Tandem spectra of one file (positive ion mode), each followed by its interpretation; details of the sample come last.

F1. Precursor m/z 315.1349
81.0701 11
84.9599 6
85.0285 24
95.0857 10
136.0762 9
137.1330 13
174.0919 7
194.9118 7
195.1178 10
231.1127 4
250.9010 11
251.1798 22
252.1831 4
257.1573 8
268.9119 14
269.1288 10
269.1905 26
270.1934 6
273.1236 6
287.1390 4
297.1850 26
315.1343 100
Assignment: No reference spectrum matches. No formula scored well. Mass differences fit C2H2O to 273.1236, CH2O2 to 269.1288. Small ions: 137.1330 C10H17+, 136.0762 C8H10NO+, 95.0857 C7H11+, 85.0285 C4H5O2+, 81.0701 C6H9+. RT 3.9 min.

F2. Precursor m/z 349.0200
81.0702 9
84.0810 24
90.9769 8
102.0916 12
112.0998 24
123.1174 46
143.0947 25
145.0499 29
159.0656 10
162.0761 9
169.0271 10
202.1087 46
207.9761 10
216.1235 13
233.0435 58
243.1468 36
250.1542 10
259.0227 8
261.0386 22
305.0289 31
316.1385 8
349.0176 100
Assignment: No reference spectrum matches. No formula scored well. Small ions: 123.1174 C9H15+, 102.0916 C5H12NO+, 84.0810 C5H10N+, 81.0702 C6H9+. RT 2.4 min.

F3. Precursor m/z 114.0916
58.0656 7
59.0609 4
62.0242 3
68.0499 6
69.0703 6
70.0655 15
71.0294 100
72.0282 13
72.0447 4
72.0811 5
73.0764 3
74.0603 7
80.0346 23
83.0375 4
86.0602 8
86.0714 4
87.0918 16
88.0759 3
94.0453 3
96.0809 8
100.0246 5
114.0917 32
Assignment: Ion C6H12NO+, likely [M+H]+ of C6H11NO; structure open. Some main peaks are unassigned, so the spectrum may be mixed. RT 3.6 min.

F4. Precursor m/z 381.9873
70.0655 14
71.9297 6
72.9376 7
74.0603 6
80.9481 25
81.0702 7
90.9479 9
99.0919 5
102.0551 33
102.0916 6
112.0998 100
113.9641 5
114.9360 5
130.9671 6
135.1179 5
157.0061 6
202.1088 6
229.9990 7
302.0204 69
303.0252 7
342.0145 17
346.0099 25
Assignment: Likely iron adduct ion: FeC13H12NO9+. Confidence 0.66. RT 2.9 min.

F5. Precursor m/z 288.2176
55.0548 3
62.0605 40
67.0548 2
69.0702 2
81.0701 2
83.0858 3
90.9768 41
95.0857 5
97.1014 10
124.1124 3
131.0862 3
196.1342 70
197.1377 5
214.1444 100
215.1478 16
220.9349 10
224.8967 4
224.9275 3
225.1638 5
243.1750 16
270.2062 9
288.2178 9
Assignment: Ion formula C15H30NO4+; adduct and structure open. Some main peaks are unassigned, so the spectrum may be mixed. RT 3.9 min.

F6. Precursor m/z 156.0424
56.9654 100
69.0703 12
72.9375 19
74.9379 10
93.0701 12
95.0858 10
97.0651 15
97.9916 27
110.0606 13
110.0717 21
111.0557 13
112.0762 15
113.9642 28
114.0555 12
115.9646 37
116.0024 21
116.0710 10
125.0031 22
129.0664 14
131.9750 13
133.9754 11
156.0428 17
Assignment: Tentative composition C5H11KNO2+. The call may need more than this one scan. Some main peaks are unassigned, so the spectrum may be mixed. RT 2.1 min.

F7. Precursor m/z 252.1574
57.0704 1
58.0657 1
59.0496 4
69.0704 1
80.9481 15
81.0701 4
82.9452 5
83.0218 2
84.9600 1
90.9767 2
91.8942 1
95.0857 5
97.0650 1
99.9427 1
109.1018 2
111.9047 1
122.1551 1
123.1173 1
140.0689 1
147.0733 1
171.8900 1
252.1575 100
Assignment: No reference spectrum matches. No formula scored well. Small ions: 123.1173 C9H15+, 109.1018 C8H13+, 97.0650 C6H9O+, 95.0857 C7H11+, 81.0701 C6H9+, 69.0704 C5H9+, 59.0496 C3H7O+, 58.0657 C3H8N+, 57.0704 C4H9+. RT 2.3 min.

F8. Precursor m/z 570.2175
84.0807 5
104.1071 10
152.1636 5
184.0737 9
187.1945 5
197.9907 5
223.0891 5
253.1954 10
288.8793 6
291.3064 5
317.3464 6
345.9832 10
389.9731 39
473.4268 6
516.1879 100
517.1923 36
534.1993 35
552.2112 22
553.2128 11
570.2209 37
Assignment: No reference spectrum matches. No formula scored well. Mass differences fit 3 H2O to 516.1879. Small ions: 104.1071 C5H14NO+, 84.0807 C5H10N+. RT 3.6 min.

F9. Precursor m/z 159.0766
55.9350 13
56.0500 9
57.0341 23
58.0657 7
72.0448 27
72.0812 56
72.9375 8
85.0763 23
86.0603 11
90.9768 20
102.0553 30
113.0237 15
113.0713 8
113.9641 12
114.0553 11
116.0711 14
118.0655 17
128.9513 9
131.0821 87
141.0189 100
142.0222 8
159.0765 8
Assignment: Tentative composition C6H11N2O3+. Confidence 0.69. RT 2.3 min.
Possible structures for C6H10N2O3 [M+H]+ (probability): 5-methyl-6-oxopiperazine-2-carboxylic acid, CC1NCC(C(=O)O)NC1=O 0.07; CC(=N)C(=O)NC(C)C(=O)O (in silico) 0.06; CC1NC(C(=O)O)CNC1=O (in silico) 0.03; none of these 0.84
Peaks: 56.0500 = C3H6N+; 57.0341 = C3H5O+; 58.0657 = C3H8N+; 72.0448 = C3H6NO+ (C3H5NO2 lost); 72.0812 = C4H10N+ (C2HNO3 lost); 85.0763 = C4H9N2+ (C2H2O3 lost); 86.0603 = C4H8NO+ (C2H3NO2 lost); 102.0553 = C4H8NO2+ (C2H3NO lost); 113.0237 = C5H5O3+ (CH6N2 lost); 113.0713 = C5H9N2O+ (CH2O2 lost); 114.0553 = C5H8NO2+ (CH3NO lost); 116.0711 = C5H10NO2+ (HNCO lost); 131.0821 = C5H11N2O2+ (CO lost); 159.0765 = precursor

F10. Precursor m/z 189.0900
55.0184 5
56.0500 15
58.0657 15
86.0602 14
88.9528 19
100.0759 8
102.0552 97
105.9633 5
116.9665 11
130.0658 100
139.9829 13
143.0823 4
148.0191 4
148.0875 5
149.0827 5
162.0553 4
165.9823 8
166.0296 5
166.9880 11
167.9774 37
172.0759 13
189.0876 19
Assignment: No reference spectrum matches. No formula scored well. Small ions: 130.0658 C9H8N+, 58.0657 C3H8N+, 56.0500 C3H6N+, 55.0184 C3H3O+. RT 3.2 min.

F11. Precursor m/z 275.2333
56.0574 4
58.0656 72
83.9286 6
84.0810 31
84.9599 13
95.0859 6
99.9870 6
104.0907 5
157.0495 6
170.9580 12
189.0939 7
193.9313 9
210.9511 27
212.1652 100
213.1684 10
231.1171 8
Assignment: Tentative composition C14H31N2O3+. Confidence 0.70. RT 3.3 min.
Peaks: 58.0656 = C3H8N+; 84.0810 = C5H10N+; 95.0859 = C7H11+; 212.1652 = C12H22NO2+ (C2H9NO lost)

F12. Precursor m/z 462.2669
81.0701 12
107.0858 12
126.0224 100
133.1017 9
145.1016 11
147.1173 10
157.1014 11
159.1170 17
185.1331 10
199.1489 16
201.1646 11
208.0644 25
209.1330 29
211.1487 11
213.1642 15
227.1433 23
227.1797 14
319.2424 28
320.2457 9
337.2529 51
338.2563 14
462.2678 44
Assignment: Tentative composition C26H40NO4S+. Confidence 0.64. RT 3.6 min.
Peaks: 81.0701 = C6H9+; 107.0858 = C8H11+; 126.0224 = C2H8NO3S+; 133.1017 = C10H13+; 145.1016 = C11H13+; 147.1173 = C11H15+; 157.1014 = C12H13+; 159.1170 = C12H15+; 185.1331 = C14H17+; 199.1489 = C15H19+; 201.1646 = C15H21+; 208.0644 = C7H14NO4S+; 209.1330 = C16H17+; 211.1487 = C16H19+; 213.1642 = C16H21+; 227.1433 = C16H19O+; 227.1797 = C17H23+; 319.2424 = C24H31+; 337.2529 = C24H33O+; 462.2678 = precursor

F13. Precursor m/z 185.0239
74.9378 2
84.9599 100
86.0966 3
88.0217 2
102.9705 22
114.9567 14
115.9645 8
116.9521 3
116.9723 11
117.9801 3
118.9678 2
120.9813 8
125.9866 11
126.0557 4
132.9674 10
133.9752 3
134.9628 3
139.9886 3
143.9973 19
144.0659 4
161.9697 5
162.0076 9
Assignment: Likely inorganic or metal-containing ion. Confidence 0.80. RT 3.7 min.

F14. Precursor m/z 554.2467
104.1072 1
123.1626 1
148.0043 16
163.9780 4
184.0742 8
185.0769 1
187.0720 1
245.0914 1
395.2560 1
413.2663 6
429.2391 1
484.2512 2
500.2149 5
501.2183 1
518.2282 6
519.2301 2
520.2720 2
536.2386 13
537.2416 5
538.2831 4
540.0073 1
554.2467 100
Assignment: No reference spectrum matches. No formula scored well. Mass differences fit H2O to 536.2386, 3 H2O to 500.2149. Small ions: 104.1072 C5H14NO+. RT 3.5 min.

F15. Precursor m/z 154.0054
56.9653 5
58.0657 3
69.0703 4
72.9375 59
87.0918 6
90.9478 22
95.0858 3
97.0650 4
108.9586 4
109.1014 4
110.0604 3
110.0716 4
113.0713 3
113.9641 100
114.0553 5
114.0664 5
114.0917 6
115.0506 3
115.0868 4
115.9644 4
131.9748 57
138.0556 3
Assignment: Likely inorganic or metal-containing ion. Confidence 0.80. RT 3.4 min.

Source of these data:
Species: Mus musculus
Acquired on: Q Exactive
Study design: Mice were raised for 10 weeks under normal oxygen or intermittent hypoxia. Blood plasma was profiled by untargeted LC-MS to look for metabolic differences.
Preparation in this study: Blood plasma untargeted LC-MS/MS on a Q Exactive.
Material: blood plasma
Time: 10 weeks
Title: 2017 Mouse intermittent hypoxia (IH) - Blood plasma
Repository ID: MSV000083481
